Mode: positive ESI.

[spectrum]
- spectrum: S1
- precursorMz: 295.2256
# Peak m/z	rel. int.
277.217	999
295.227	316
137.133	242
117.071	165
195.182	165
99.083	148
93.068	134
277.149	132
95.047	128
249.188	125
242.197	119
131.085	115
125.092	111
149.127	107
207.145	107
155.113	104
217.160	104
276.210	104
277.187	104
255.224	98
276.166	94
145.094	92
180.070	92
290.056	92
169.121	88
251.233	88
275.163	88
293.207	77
Ion formula probably C18H31O3+. RT 253 s.
Peaks:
93.068 C7H9+
117.071 C9H9+
131.085 C10H11+
137.133 C10H17+
169.121 C10H17O2+
217.160 C15H21O+
277.217 C18H29O2+
295.227 C18H31O3+ (precursor)

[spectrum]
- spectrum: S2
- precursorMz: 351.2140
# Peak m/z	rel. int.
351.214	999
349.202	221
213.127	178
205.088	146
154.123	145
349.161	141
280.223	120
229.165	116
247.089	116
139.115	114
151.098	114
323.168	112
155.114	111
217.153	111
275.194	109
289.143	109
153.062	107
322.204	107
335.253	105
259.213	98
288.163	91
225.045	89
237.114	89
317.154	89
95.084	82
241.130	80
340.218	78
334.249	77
Ion formula probably C20H31O5+. This scan alone may not settle the call. RT 256 s.

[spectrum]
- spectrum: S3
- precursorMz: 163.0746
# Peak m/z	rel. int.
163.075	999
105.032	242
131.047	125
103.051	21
Ion formula probably C10H11O2+. This scan alone may not settle the call. RT 244 s.

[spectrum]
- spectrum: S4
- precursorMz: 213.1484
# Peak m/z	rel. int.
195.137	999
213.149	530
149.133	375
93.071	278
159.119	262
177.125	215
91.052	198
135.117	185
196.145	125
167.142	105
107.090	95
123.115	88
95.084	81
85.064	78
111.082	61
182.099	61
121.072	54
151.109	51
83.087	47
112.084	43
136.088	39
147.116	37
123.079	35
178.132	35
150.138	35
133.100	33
Ion C12H21O3+, likely [M+H]+ of C12H20O3; structure open. RT 250 s.
Structure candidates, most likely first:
Dodecanedioic acid, O=C(O)CCCCCCCCCCC(=O)O as [M+H-H2O]+ 17%
oxacyclotridecane-2,9-dione, O=C1CCCCCCC(=O)OCCCC1 as [M+H]+ 5%
not listed 78%
Peaks:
85.064 C5H9O+
93.071 C7H9+
95.084 C7H11+
123.115 C9H15+
135.117 C10H15+
149.133 C11H17+
167.142 C11H19O+
195.137 C12H19O2+
213.149 C12H21O3+ (precursor)

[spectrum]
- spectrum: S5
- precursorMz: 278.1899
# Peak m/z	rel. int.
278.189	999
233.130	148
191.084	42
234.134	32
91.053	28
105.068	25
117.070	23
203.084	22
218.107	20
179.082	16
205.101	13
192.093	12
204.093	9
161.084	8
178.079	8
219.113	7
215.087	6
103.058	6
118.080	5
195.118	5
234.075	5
Composition C20H24N+; not identified further. Class: Dibenzocycloheptenes. This scan alone may not settle the call. RT 246 s.
Peaks:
117.070 C9H9+
191.084 C15H11+
205.101 C16H13+
233.130 C18H17+
278.189 C20H24N+ (precursor)

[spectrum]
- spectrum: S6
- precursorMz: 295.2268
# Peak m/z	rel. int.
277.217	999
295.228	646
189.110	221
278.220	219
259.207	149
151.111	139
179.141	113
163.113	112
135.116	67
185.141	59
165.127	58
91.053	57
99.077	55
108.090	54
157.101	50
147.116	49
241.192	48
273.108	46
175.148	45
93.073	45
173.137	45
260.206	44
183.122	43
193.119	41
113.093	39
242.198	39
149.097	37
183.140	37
Ion C18H31O3+, likely [M+H]+ of C18H30O3; structure open. RT 249 s.
Peaks:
91.053 C7H7+
135.116 C10H15+
147.116 C11H15+
151.111 C10H15O+
157.101 C12H13+
165.127 C11H17O+
175.148 C13H19+
259.207 C18H27O+
277.217 C18H29O2+
295.228 C18H31O3+ (precursor)

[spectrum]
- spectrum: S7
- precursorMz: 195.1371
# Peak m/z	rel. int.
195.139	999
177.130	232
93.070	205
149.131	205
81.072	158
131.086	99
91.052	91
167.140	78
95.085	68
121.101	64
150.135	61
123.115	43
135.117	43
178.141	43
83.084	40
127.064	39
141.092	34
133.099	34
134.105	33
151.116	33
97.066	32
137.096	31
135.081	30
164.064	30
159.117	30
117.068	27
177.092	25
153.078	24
Composition C12H19O2+; not identified further. RT 249 s.

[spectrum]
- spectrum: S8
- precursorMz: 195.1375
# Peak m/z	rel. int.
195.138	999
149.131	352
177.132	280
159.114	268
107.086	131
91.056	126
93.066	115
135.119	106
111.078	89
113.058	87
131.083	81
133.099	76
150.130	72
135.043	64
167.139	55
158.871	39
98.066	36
Composition C12H19O2+; not identified further. This scan alone may not settle the call. RT 251 s.

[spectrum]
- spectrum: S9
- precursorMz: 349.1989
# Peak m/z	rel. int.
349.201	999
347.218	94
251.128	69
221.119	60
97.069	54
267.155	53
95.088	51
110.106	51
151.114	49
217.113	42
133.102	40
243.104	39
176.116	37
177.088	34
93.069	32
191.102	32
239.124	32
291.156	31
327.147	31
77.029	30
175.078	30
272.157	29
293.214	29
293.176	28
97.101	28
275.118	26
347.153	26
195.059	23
Ion formula probably C20H29O5+. This scan alone may not settle the call. RT 245 s.

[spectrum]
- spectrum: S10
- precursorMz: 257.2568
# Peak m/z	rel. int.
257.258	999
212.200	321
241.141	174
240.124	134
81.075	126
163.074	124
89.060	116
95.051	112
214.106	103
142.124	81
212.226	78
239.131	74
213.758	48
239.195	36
Ion formula probably C15H33N2O+. This scan alone may not settle the call. RT 249 s.

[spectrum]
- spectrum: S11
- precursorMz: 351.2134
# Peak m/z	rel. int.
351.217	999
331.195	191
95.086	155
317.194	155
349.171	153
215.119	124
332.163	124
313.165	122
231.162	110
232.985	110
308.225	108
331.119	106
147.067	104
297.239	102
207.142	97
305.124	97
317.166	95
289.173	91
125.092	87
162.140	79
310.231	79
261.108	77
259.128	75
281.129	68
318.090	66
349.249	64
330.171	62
Ion formula probably C20H31O5+. This scan alone may not settle the call. Some main peaks are unassigned, so the spectrum may be mixed. RT 255 s.

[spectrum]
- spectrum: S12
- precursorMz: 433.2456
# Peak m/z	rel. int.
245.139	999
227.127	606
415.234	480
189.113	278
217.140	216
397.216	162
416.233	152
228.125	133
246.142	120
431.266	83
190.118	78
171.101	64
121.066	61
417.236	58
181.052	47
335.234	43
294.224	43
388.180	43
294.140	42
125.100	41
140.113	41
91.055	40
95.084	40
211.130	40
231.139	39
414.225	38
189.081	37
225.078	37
Ion formula probably C21H37O9+. RT 257 s.
Peaks:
91.055 C7H7+
95.084 C7H11+
171.101 C9H15O3+
189.113 C9H17O4+
227.127 C12H19O4+
245.139 C12H21O5+
415.234 C21H35O8+

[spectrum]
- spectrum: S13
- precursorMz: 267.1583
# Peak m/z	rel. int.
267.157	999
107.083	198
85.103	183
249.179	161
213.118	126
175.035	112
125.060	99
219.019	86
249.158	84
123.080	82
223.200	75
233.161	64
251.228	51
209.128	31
Ion formula probably C15H23O4+. This scan alone may not settle the call. RT 255 s.

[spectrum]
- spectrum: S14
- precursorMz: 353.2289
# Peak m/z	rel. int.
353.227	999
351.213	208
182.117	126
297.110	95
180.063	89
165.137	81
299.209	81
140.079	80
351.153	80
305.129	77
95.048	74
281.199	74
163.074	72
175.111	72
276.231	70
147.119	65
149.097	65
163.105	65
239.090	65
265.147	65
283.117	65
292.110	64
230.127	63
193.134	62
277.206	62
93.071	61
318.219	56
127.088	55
Low-mass fragments fit 149.097 C10H13O+. RT 253 s.

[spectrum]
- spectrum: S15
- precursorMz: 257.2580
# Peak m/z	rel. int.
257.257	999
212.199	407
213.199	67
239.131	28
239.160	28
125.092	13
Ion formula probably C15H33N2O+. This scan alone may not settle the call. RT 246 s.

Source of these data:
Organism or sample type: Homo sapiens
Instrument: maXis
Preparation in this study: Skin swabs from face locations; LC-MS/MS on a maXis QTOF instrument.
Sample metadata: treatment: Colgate facial cleanser; material: facial skin swab; time: day 1, 24 hours after first use
Dataset: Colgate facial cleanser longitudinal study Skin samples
